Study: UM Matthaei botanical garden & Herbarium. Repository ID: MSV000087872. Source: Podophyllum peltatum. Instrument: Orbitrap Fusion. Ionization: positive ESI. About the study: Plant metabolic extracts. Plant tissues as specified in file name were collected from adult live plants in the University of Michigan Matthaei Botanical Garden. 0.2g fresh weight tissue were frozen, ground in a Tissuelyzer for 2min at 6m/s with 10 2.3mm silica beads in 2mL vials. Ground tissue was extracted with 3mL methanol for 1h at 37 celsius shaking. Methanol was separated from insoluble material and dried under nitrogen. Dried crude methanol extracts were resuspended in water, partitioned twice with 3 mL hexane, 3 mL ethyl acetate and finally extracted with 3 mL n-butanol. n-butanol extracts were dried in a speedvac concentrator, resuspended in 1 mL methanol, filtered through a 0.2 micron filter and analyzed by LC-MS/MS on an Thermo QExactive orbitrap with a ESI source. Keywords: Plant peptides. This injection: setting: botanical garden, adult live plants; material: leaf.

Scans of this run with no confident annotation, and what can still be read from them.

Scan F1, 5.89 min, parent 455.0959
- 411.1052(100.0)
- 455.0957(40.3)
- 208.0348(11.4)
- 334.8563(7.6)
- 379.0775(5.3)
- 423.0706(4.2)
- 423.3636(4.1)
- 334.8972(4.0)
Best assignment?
Neutral losses: CO2 to 411.1052. Ranked ion formulas (unconfirmed): C21H20NaO10+ (score 0.11, explains 60%); C17H20N4O9P+ (score 0.11, explains 60%). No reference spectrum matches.

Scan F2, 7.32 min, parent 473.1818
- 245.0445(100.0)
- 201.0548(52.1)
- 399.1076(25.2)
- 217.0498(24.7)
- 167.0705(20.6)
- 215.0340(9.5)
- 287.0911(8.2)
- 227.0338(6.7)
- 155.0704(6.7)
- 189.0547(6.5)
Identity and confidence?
Ranked ion formulas (unconfirmed): C25H29O9+ (score 0.59, explains 90%). Under C25H29O9+: main product ions: 399.1076 C21H19O8+, 287.0911 C16H15O5+, 245.0445 C13H9O5+, 227.0338 C13H7O4+, 217.0498 C12H9O4+, 215.0340 C12H7O4+, 201.0548 C12H9O3+, 189.0547 C11H9O3+, 167.0705 C9H11O3+, 155.0704 C8H11O3+. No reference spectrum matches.

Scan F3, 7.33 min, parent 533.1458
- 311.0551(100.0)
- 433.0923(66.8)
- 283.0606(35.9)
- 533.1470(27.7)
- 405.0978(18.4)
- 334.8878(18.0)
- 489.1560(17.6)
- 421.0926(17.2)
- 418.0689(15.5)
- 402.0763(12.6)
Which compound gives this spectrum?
Neutral losses: CO2 to 489.1560. Ranked ion formulas (unconfirmed): C29H25O10+ (score 0.30, explains 74%). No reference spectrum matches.

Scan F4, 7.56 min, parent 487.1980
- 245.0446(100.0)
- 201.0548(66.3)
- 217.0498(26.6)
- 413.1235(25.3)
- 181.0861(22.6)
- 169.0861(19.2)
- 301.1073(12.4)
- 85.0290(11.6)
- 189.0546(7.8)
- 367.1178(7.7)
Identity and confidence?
Small ions: 85.0290 C4H5O2+. Ranked ion formulas (unconfirmed): C26H31O9+ (score 0.43, explains 93%). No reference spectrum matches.
